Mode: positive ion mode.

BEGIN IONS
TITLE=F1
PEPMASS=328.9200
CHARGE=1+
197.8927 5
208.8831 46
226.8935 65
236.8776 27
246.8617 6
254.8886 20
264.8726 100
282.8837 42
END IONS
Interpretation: Likely inorganic or metal-containing ion. (p = 0.80). RT 10.2 min.

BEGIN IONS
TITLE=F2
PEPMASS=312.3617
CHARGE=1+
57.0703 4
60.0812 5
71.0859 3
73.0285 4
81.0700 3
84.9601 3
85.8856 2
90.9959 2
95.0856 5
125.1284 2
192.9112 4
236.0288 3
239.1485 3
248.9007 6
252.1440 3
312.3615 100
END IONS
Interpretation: Best ion formula, uncertain: C21H46N+. RT 10.5 min.

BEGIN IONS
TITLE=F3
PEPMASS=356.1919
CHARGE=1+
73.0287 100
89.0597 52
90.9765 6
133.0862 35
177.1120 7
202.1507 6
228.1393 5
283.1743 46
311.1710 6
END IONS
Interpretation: Best ion formula, uncertain: C14H30NO9+. (p = 0.51). RT 10.0 min.
Candidates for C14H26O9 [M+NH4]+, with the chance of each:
- O=COCCOCCOCCOCCOCCOCCOC=O (in silico) (9%)
- O=C(O)CCOCCOCCOCCOCCOCCC(=O)O (4%)
- not listed (87%)
Peak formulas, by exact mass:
- 73.0287 C3H5O2+
- 89.0597 C4H9O2+
- 133.0862 C6H13O3+
- 177.1120 C8H17O4+
- 283.1743 C12H27O7+ (loss of C2H3NO2)
- 311.1710 C13H27O8+ (loss of CH3NO)

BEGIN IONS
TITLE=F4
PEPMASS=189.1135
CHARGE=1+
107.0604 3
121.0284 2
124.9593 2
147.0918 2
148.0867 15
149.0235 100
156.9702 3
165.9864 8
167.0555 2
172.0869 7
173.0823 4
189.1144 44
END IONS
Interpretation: Likely formula C10H12N4 ([M+H]+, ion C10H13N4+). Some main peaks are unassigned, so the spectrum may be mixed. RT 10.5 min.

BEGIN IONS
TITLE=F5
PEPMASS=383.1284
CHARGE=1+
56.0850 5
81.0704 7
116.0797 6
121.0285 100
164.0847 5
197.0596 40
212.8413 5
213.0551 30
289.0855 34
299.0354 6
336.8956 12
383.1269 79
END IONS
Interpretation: Candidate ion formulas, none certain: C22H20FO5+ (score 0.72, explains 77%); C25H19O4+ (score 0.14, explains 72%). Assuming C22H20FO5+: main product ions: 299.0354 C16H8FO5+, 289.0855 C19H13O3+, 197.0596 C13H9O2+, 121.0285 C7H5O2+, 81.0704 C6H9+. RT 10.4 min.

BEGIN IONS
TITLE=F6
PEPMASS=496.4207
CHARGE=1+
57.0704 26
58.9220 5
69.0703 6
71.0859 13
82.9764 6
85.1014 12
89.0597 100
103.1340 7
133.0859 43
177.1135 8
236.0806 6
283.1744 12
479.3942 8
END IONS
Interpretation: Tentatively 3,6,9,12,15,18-Hexaoxadotriacontan-1-ol, CCCCCCCCCCCCCCOCCOCCOCCOCCOCCOCCO or a related isomer (C26H54O7, [M+NH4]+). Likely class: Organooxygen compounds. (p = 0.53). RT 10.8 min.
Candidates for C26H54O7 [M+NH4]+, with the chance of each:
- 3,6,9,12,15,18-Hexaoxadotriacontan-1-ol, CCCCCCCCCCCCCCOCCOCCOCCOCCOCCOCCO (35%)
- not listed (65%)
Peak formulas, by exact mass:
- 57.0704 C4H9+
- 69.0703 C5H9+
- 71.0859 C5H11+
- 85.1014 C6H13+
- 283.1744 C12H27O7+
- 479.3942 C26H55O7+ (loss of NH3)

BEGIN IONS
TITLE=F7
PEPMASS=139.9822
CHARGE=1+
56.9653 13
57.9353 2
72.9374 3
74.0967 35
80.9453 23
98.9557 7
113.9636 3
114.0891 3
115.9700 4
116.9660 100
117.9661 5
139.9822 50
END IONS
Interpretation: Likely inorganic or metal-containing ion. (p = 0.80). RT 9.0 min.

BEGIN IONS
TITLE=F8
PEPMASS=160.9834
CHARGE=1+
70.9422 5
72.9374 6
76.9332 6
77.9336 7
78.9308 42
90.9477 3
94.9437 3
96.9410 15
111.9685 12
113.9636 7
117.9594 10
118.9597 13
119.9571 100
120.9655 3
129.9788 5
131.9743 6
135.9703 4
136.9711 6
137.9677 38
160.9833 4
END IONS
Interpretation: Likely inorganic or metal-containing ion. (p = 0.80). RT 6.2 min.

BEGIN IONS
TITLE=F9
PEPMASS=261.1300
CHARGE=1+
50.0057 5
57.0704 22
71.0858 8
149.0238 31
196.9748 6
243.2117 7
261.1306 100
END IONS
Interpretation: Best ion formula, uncertain: C10H22NaO6+. Another ion of the same compound would help confirm this. RT 10.6 min.

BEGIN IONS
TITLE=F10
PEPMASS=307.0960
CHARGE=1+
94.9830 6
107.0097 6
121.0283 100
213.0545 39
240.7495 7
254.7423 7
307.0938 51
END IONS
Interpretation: Candidate ion formulas, none certain: C19H15O4+ (score 0.69, explains 62%). Top candidate: [M+H]+ of C19H14O4. Assuming C19H15O4+: peaks explained: 213.0545 C13H9O3+, 121.0283 C7H5O2+. RT 10.2 min.

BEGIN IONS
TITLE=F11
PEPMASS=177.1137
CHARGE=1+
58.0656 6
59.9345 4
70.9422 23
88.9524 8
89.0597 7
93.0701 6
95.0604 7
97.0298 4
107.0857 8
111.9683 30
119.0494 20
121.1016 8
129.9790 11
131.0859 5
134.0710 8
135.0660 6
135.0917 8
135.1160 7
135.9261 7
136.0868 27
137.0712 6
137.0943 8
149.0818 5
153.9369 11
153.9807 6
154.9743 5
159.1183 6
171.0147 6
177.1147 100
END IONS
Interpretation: Best ion formula, uncertain: C9H13N4+. Another ion of the same compound would help confirm this. RT 10.6 min.

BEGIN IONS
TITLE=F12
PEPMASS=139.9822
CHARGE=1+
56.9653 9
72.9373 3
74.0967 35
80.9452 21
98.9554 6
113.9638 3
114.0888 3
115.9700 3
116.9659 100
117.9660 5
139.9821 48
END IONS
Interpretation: Likely inorganic or metal-containing ion. (p = 0.80). RT 8.5 min.

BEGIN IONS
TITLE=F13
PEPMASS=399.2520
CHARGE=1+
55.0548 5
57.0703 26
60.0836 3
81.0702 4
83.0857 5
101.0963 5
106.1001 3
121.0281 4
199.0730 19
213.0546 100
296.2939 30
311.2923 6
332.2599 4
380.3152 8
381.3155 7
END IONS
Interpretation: Best ion formula, uncertain: C18H40O7P+. RT 10.5 min.

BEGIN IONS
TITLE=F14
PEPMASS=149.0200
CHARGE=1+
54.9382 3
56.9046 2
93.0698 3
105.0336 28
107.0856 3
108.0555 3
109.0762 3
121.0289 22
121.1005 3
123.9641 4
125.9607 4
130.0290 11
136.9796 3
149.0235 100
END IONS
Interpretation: Unassigned. RT 10.1 min.

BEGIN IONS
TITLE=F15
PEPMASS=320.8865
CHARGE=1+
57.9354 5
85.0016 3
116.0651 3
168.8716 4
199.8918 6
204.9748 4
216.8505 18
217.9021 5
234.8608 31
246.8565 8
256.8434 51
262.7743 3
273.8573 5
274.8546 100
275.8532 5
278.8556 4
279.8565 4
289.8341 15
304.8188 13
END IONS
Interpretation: Likely inorganic or metal-containing ion. (p = 0.80). RT 6.1 min.

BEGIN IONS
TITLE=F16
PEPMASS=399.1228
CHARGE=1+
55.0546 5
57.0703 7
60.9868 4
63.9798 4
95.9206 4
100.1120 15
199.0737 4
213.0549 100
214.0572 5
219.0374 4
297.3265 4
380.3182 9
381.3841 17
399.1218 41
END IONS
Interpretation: No confident match or formula. RT 10.4 min.

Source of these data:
Acquired on: Q Exactive
Run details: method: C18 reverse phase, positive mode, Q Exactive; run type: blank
Study: ONR Primary - Stool
